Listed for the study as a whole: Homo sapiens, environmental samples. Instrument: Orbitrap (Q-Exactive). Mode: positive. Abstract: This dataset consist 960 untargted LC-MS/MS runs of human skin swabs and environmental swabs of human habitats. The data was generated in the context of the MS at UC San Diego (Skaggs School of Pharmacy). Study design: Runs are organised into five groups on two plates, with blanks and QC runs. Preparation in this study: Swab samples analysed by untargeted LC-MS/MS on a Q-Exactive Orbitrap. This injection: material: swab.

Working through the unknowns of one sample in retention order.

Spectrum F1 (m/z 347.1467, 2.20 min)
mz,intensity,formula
85.029,12,C4H5O2+
107.049,58,C7H7O+
108.053,8,
137.060,9,C8H9O2+
147.044,5,C9H7O2+
149.096,25,C10H13O+
175.075,6,C11H11O2+
211.075,100,C14H11O2+
212.078,15,
225.091,13,C15H13O2+
251.106,12,C17H15O2+ (C2H8O4 lost)
253.085,19,C16H13O3+ (C3H10O3 lost)
257.096,7,C19H13O+ (H10O5 lost)
267.158,5,
275.107,12,C19H15O2+ (H8O4 lost)
275.146,20,
293.117,7,C19H17O3+ (3 H2O lost)
311.126,9,
-> Tentatively Oc1ccc2cc1-c1cc(ccc1O)CC(O)C(O)CC(O)C(O)C2 or a related isomer (C19H22O6, [M+H]+). (p = 0.51).
Possible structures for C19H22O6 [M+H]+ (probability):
Oc1ccc2cc1-c1cc(ccc1O)CC(O)C(O)CC(O)C(O)C2 (35%)
Oc1ccc2cc1-c1cc(ccc1O)CC(O)C(O)C(O)CC(O)C2 (10%)
not listed (55%)

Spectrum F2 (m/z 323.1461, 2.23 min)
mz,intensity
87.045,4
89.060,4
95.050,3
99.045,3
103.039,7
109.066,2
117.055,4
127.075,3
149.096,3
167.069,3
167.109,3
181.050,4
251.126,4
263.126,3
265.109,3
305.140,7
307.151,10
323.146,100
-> The ion is C15H24NaO6+. This scan alone may not settle the call.

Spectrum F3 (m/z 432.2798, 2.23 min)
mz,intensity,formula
85.029,34,C4H5O2+
87.044,23,C4H7O2+
89.060,100,C4H9O2+
97.029,31,C5H5O2+
115.039,49,C5H7O3+
123.044,13,C7H7O2+
127.039,15,C6H7O3+
133.049,52,C5H9O4+
133.086,73,C6H13O3+
134.091,6,
139.041,7,
145.049,27,C6H9O4+
150.078,7,
151.039,34,C8H7O3+
177.112,26,C8H17O4+
303.086,57,
415.252,23,C18H39O10+ (NH3 lost)
416.265,6,
-> [M+NH4]+ of C18H38O10; best candidate, uncertain: Nonaethylene glycol, OCCOCCOCCOCCOCCOCCOCCOCCOCCO. Likely class: Organooxygen compounds. (p = 0.69).
Possible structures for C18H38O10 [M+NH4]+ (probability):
Nonaethylene glycol, OCCOCCOCCOCCOCCOCCOCCOCCOCCO (69%)
not listed (31%)

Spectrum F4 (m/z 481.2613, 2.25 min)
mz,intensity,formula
137.059,3,C8H9O2+
297.112,1,
481.261,100,precursor
-> [M+Na]+ of C20H42O11, probably decaethylene glycol, OCCOCCOCCOCCOCCOCCOCCOCCOCCOCCO. Another ion of the same compound would help confirm this. (p = 0.76)

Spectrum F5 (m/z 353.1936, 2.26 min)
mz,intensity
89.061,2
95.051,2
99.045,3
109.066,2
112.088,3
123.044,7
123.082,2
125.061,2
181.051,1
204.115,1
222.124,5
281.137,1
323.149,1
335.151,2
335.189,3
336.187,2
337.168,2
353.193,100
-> Ion formula probably C17H30NaO6+. The call may need more than this one scan.

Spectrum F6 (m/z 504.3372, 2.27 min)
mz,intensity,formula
87.044,6,C4H7O2+
89.060,100,C4H9O2+
90.063,5,
133.086,88,C6H13O3+
134.089,7,
177.112,31,C8H17O4+
221.138,5,C10H21O5+
459.279,29,C20H43O11+ (C2H7N lost)
460.282,9,
504.337,16,precursor
-> [M+NH4]+ of C22H46O11; best candidate, uncertain: CCOCCOCCOCCOCCOCCOCCOCCOCCOCCOCCO. Likely class: Organooxygen compounds. (p = 0.64).
Possible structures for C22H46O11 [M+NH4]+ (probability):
CCOCCOCCOCCOCCOCCOCCOCCOCCOCCOCCO (64%)
OCCOCCOCCOCCOCCCCOCCOCCOCCOCCOCCO (3%)
not listed (33%)

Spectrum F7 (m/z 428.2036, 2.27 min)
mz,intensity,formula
86.097,16,C5H12N+
104.107,82,C5H14NO+
105.111,5,
125.000,5,C2H6O4P+
184.073,100,C5H15NO4P+
185.077,6,
410.193,8,C17H33NO8P+ (H2O lost)
428.203,26,precursor
-> Probably LPC 9:1;O2, C17H34NO9P, as [M+H]+. (p = 0.77)

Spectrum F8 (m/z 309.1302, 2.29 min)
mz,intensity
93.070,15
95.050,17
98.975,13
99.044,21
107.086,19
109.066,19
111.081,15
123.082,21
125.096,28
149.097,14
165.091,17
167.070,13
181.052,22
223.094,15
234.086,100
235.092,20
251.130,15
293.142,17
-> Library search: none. Candidate ion formulas, none certain: C14H20F3O4+ 0.13. Small ions: 149.097 C10H13O+, 111.081 C7H11O+, 107.086 C8H11+, 99.044 C5H7O2+, 93.070 C7H9+.

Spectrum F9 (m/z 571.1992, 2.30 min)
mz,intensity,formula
167.070,7,C9H11O3+
181.049,100,C9H9O4+
182.053,11,
219.101,21,C13H15O3+
220.104,5,
-> Likely formula C26H34O14 ([M+H]+, ion C26H35O14+). (p = 0.88)

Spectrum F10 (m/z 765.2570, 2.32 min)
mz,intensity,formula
185.042,4,C6H10NaO5+
249.111,3,C14H17O4+
250.119,1,
309.098,1,C15H17O7+
425.129,1,C16H25O13+
440.152,2,
441.151,3,C22H26NaO8+
449.148,1,
587.181,1,
601.200,2,C23H37O18+
602.206,2,
603.203,25,C28H36NaO13+
604.207,9,
605.215,2,
765.256,100,precursor
-> [M+Na]+ of C34H46O18; probably Eleutheroside E, COc1cc(C2OCC3C(c4cc(OC)c(OC5OC(CO)C(O)C(O)C5O)c(OC)c4)OCC23)cc(OC)c1OC1OC(CO)C(O)C(O)C1O or a near isomer. Likely class: Lignan glycosides. (p = 0.84).
Possible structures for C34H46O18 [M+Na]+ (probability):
Eleutheroside E, COc1cc(C2OCC3C(c4cc(OC)c(OC5OC(CO)C(O)C(O)C5O)c(OC)c4)OCC23)cc(OC)c1OC1OC(CO)C(O)C(O)C1O (84%)
not listed (16%)

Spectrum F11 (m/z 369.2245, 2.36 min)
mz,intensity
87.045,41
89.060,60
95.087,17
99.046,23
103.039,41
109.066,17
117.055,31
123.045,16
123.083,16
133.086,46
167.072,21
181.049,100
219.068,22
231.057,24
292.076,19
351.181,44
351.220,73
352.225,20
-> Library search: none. No confident formula. Small ions: 133.086 C6H13O3+, 117.055 C5H9O3+, 103.039 C4H7O3+, 89.060 C4H9O2+, 87.045 C4H7O2+. Often a marker: 133.086 (polyethylene glycol unit), 89.060 (polyethylene glycol unit); isomers are possible.

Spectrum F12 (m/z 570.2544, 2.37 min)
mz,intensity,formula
189.091,10,C12H13O2+
219.101,100,C13H15O3+
220.104,16,
-> Tentatively 5'-Methoxyisolariciresinol 3alpha-O-beta-glucopyranoside, COc1cc2c(cc1O)C(c1cc(OC)c(O)c(OC)c1)C(COC1OC(CO)C(O)C(O)C1O)C(CO)C2 or a related isomer (C27H36O12, [M+NH4]+). Likely class: Lignan glycosides. (p = 0.53).
Possible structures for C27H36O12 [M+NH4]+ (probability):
5'-Methoxyisolariciresinol 3alpha-O-beta-glucopyranoside, COc1cc2c(cc1O)C(c1cc(OC)c(O)c(OC)c1)C(COC1OC(CO)C(O)C(O)C1O)C(CO)C2 (18%)
Lyoniside, COc1cc(C2c3c(cc(OC)c(O)c3OC)CC(CO)C2COC2OCC(O)C(O)C2O)cc(OC)c1O (13%)
not listed (69%)

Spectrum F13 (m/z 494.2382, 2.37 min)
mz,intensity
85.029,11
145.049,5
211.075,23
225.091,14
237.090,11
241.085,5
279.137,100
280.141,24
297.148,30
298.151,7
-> Likely formula C25H32O9 ([M+NH4]+, ion C25H36NO9+).

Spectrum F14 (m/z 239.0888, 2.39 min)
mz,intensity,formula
93.071,1,
95.049,4,C6H7O+
99.044,11,C5H7O2+
107.086,4,C8H11+
109.066,2,
111.081,2,C7H11O+
123.081,2,C8H11O+
125.096,5,
135.080,1,C9H11O+
140.047,2,C7H8O3+•
153.093,2,
155.070,2,C8H11O3+ (C2H5NaO2 lost)
179.106,1,
199.062,1,
217.075,3,
221.118,2,
235.086,2,
239.089,100,precursor
-> Likely formula C10H16O5 ([M+Na]+, ion C10H16NaO5+). (p = 0.85)

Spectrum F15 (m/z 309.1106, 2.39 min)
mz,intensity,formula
181.049,7,C9H9O4+
211.075,100,C14H11O2+ (C5H6O2 lost)
212.078,18,
223.075,5,C15H11O2+ (C4H6O2 lost)
225.091,34,C15H13O2+ (C4H4O2 lost)
226.094,6,
245.096,6,C18H13O+ (CH2O2 + H2O lost)
249.090,7,C17H13O2+ (C2H4O2 lost)
263.106,27,C18H15O2+ (CH2O2 lost)
264.109,6,
273.090,7,C19H13O2+ (2 H2O lost)
291.100,21,C19H15O3+ (H2O lost)
292.104,5,
-> Ion formula probably C19H17O4+. (p = 0.58).
Possible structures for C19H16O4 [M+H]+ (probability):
O=C1C=Cc2ccc(O)c(c2)-c2cc(ccc2O)CCC(=O)C1 (in silico) (7%)
O=C1C=CC(=O)Cc2ccc(O)c(c2)-c2cc(ccc2O)CC1 (in silico) (4%)
not listed (89%)
